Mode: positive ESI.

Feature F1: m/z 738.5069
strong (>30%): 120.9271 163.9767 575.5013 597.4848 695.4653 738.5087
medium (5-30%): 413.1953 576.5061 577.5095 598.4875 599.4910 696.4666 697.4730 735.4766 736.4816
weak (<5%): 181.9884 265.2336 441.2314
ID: Tentative composition C41H73NO8P+. Retention time: 7.5 min.

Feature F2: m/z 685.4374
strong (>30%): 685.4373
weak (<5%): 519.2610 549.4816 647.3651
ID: Tentative composition C42H63NaO4P+. Another ion of the same compound would help confirm this. Retention time: 7.7 min.

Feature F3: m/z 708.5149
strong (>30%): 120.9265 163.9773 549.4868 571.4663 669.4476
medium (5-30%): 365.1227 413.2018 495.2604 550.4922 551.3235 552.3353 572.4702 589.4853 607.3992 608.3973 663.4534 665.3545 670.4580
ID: Losses from the precursor: C2H7N to 663.4534. Retention time: 8.0 min.

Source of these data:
Organism: Xenorhabdus hominickii
Mass spectrometer: impact HD
Run details: strain: DSM 17903; medium: DSMZ medium 514; extract: water; setting: growth temperature 28 C
Title: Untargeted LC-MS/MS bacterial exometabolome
Keywords: Natural products
